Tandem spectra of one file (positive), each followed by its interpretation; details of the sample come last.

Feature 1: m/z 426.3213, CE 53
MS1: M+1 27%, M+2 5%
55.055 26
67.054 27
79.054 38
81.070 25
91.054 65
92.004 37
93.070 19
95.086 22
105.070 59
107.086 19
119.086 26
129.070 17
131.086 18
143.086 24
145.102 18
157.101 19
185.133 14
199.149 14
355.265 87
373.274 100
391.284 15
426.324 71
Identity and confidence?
[M+NH4]+ of C24H40O5; probably cholic acid, CC(CCC(=O)O)C1CCC2C3C(O)CC4CC(O)CCC4(C)C3CC(O)C12C or a near isomer. Likely class: Steroids and steroid derivatives. (p = 0.81). It comes off at 1.1 min.
Peak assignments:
- 426.324 C24H44NO5+ (precursor)
- 391.284 C24H39O4+
- 373.274 C24H37O3+
- 199.149 C15H19+
- 185.133 C14H17+
- 157.101 C12H13+
- 145.102 C11H13+
- 143.086 C11H11+
- 131.086 C10H11+
- 129.070 C10H9+
- 119.086 C9H11+
- 107.086 C8H11+
- 105.070 C8H9+
- 95.086 C7H11+
- 93.070 C7H9+
- 91.054 C7H7+
- 81.070 C6H9+
- 79.054 C6H7+
- 67.054 C5H7+
- 55.055 C4H7+
Candidates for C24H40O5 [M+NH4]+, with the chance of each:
- 9% cholic acid, CC(CCC(=O)O)C1CCC2C3C(O)CC4CC(O)CCC4(C)C3CC(O)C12C
- 5% avicholic acid, CC(CCC(=O)O)C1C(O)CC2C3C(O)CC4CC(O)CCC4(C)C3CCC21C
- 4% 6a,12a-Dihydroxylithocholic acid, CC(CCC(=O)O)C1CCC2C3CC(O)C4CC(O)CCC4(C)C3CC(O)C12C
- 82% none of these

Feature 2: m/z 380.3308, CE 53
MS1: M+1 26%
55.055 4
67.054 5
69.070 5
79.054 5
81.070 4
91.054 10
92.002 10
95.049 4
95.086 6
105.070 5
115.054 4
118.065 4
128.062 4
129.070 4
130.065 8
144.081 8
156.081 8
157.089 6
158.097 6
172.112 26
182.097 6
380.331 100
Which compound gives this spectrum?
Fragments with one fitting formula: 172.112 C12H14N+, 158.097 C11H12N+, 156.081 C11H10N+, 144.081 C10H10N+, 130.065 C9H8N+, 129.070 C10H9+, 118.065 C8H8N+, 115.054 C9H7+, 105.070 C8H9+, 95.086 C7H11+, 95.049 C6H7O+, 91.054 C7H7+, 81.070 C6H9+, 79.054 C6H7+, 69.070 C5H9+, 67.054 C5H7+, 55.055 C4H7+. Commonly read as 130.065 (indole methylene), 91.054 (benzyl or tropylium), though other structures fit. No confident formula. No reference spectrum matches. It comes off at 1.1 min.

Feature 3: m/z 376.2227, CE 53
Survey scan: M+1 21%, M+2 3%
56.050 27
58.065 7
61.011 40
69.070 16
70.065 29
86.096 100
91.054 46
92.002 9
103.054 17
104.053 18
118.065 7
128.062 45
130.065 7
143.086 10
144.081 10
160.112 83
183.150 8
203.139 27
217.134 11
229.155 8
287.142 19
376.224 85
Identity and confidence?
Candidate ion formulas, none certain: C20H30N3O4+ (score 0.58, explains 86%). Top candidate: [M+H]+ of C20H29N3O4. If C20H30N3O4+: peaks explained: 229.155 C11H21N2O3+, 217.134 C13H17N2O+, 203.139 C9H19N2O3+, 183.150 C10H19N2O+, 160.112 C11H14N+, 144.081 C10H10N+, 143.086 C11H11+, 118.065 C8H8N+, 103.054 C8H7+, 91.054 C7H7+, 86.096 C5H12N+, 70.065 C4H8N+, 69.070 C5H9+, 58.065 C3H8N+, 56.050 C3H6N+. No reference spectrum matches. It comes off at 1.4 min.

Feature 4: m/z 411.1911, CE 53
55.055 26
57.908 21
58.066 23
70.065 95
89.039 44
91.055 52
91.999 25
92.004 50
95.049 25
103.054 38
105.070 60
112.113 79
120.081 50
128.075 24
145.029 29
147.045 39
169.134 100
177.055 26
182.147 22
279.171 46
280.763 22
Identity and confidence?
Ion C23H27N2O5+, likely [M+H]+ of C23H26N2O5; structure open. Likely class: Cinnamic acids and derivatives. A better scan would help confirm this. (p = 0.90) The spectrum may be mixed. It comes off at 1.6 min.
Peak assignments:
- 279.171 C15H23N2O3+
- 177.055 C10H9O3+
- 169.134 C9H17N2O+
- 147.045 C9H7O2+
- 145.029 C9H5O2+
- 120.081 C8H10N+
- 112.113 C7H14N+
- 105.070 C8H9+
- 103.054 C8H7+
- 95.049 C6H7O+
- 91.999 CH2NO4+
- 91.055 C7H7+
- 89.039 C7H5+
- 70.065 C4H8N+
- 58.066 C3H8N+
- 55.055 C4H7+
Candidates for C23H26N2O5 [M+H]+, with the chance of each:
- 40% COc1cc(C=CC(=O)NCCCCNC(=O)C=Cc2ccc(O)cc2)ccc1O
- 6% Coumaroyl feruloylputrescine, COc1cc(C=CC(=O)N(CCCCN)C(=O)C=Cc2ccc(O)cc2)ccc1O
- 54% none of these

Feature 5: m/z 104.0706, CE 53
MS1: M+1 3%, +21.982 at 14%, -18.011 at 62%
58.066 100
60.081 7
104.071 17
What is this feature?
Ion C4H10NO2+, likely [M+H]+ of C4H9NO2; structure open. Likely class: Carboxylic acids and derivatives. (p = 0.75). It comes off at 2.2 min.
Peak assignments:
- 104.071 C4H10NO2+ (precursor)
- 60.081 C3H10N+
- 58.066 C3H8N+
Candidates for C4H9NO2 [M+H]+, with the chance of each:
- 27% Dimethylglycine, CN(C)CC(=O)O
- 5% N-Ethylglycine, CCNCC(=O)O
- 4% 2-aminobutyric acid, CCC(N)C(=O)O
- 64% none of these

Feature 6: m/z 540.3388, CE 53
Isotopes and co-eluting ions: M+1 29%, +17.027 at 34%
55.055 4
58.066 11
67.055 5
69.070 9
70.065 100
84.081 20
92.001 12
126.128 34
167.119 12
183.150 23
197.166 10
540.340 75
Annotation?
Fragments with one fitting formula: 167.119 C9H15N2O+, 126.128 C8H16N+, 84.081 C5H10N+, 70.065 C4H8N+, 69.070 C5H9+, 58.066 C3H8N+. Commonly read as 84.081 (lysine or pipecolate immonium), 70.065 (proline immonium), though other structures fit. Candidate ion formulas, none certain: C26H46N5O7+ (score 0.24, explains 83%). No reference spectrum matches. It comes off at 2.5 min.

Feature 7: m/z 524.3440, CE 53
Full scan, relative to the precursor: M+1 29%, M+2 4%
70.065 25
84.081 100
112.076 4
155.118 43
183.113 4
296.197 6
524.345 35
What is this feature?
Candidate ion formulas, none certain: C26H46N5O6+ (score 0.56, explains 100%). Top candidate: [M+H]+ of C26H45N5O6. If C26H46N5O6+: fragments: 296.197 C15H26N3O3+, 183.113 C9H15N2O2+, 155.118 C8H15N2O+, 112.076 C6H10NO+, 84.081 C5H10N+, 70.065 C4H8N+. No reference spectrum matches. It comes off at 2.6 min.

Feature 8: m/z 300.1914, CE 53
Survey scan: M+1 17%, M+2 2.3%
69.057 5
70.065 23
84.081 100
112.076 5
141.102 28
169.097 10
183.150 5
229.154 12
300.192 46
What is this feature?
Ion C14H26N3O4+, likely [M+H]+ of C14H25N3O4; structure open. (p = 0.87). It comes off at 2.6 min.
Peak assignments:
- 300.192 C14H26N3O4+ (precursor)
- 229.154 C11H21N2O3+
- 183.150 C10H19N2O+
- 169.097 C8H13N2O2+
- 141.102 C7H13N2O+
- 112.076 C6H10NO+
- 84.081 C5H10N+
- 70.065 C4H8N+

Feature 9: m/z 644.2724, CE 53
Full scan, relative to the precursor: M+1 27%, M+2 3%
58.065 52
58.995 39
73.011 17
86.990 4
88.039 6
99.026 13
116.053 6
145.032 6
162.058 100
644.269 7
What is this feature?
Fragments with one fitting formula: 88.039 C3H6NO2+, 58.065 C3H8N+. Candidate ion formulas, none certain: C30H46NO12S+ (score 0.11, explains 88%). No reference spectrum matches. It comes off at 2.9 min.

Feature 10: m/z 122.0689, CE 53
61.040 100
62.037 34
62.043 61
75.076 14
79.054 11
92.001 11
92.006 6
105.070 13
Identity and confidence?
No confident formula. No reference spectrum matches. The spectrum may be mixed. It comes off at 3.4 min.

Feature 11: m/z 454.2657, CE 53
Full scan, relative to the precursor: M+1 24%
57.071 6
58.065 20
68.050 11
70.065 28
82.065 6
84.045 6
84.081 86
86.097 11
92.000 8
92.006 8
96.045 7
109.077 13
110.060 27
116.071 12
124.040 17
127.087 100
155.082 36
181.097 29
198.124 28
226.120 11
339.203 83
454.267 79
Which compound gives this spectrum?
Tentative composition C21H36N5O6+. This spectrum alone may not be enough to confirm it. (p = 0.61). It comes off at 3.6 min.
Peak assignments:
- 454.267 C21H36N5O6+ (precursor)
- 339.203 C16H27N4O4+
- 226.120 C10H16N3O3+
- 198.124 C9H16N3O2+
- 181.097 C9H13N2O2+
- 155.082 C7H11N2O2+
- 127.087 C6H11N2O+
- 124.040 C6H6NO2+
- 116.071 C5H10NO2+
- 110.060 C6H8NO+
- 109.077 C6H9N2+
- 96.045 C5H6NO+
- 86.097 C5H12N+
- 84.081 C5H10N+
- 84.045 C4H6NO+
- 82.065 C5H8N+
- 70.065 C4H8N+
- 68.050 C4H6N+
- 58.065 C3H8N+
- 57.071 C4H9+

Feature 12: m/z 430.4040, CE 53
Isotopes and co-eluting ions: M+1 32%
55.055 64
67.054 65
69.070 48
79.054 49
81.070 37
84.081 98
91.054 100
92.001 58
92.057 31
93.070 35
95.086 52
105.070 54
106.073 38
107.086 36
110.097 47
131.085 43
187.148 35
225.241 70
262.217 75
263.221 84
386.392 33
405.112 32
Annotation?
Fragments with one fitting formula: 131.085 C10H11+, 110.097 C7H12N+, 107.086 C8H11+, 105.070 C8H9+, 95.086 C7H11+, 93.070 C7H9+, 91.054 C7H7+, 84.081 C5H10N+, 81.070 C6H9+, 79.054 C6H7+, 69.070 C5H9+, 67.054 C5H7+, 55.055 C4H7+. Commonly read as 91.054 (benzyl or tropylium), 84.081 (lysine or pipecolate immonium), though other structures fit. No confident formula. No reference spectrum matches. It comes off at 3.7 min.

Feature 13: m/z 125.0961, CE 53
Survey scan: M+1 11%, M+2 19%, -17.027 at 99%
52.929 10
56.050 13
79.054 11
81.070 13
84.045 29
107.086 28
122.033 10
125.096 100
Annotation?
Tentative composition C8H13O+. It comes off at 3.7 min.

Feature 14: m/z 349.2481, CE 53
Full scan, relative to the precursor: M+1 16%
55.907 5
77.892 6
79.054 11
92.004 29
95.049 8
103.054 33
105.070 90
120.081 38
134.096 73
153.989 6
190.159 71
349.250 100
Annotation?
Candidate ion formulas, none certain: C20H33N2O3+ (score 0.84, explains 78%). Top candidate: [M+H]+ of C20H32N2O3. If C20H33N2O3+: assigned ions: 190.159 C13H20N+, 134.096 C9H12N+, 120.081 C8H10N+, 105.070 C8H9+, 103.054 C8H7+, 95.049 C6H7O+, 79.054 C6H7+. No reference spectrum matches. It comes off at 3.9 min.

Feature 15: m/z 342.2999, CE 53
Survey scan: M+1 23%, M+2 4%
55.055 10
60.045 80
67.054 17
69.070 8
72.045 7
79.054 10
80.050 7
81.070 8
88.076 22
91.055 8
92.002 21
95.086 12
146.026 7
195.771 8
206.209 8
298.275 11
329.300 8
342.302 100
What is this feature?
Tentative composition C20H40NO3+. This spectrum alone may not be enough to confirm it. (p = 0.51). It comes off at 3.9 min.
Peak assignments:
- 342.302 C20H40NO3+ (precursor)
- 298.275 C18H36NO2+
- 95.086 C7H11+
- 91.055 C7H7+
- 81.070 C6H9+
- 79.054 C6H7+
- 69.070 C5H9+
- 67.054 C5H7+
- 55.055 C4H7+

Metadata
Source: Mus musculus
Mass spectrometer: Thermo Q Exactive Orbitrap
Material: duodenum intestinal content
Time: 4 h after injection
Treatment: vehicle (saline)
This injection: treatment group: Vehicle; sample source: Intestinal content; chromatography: HILIC; Merck SeQuant ZIC-HILIC (150 x 2.1 mm, 5 µm)
Data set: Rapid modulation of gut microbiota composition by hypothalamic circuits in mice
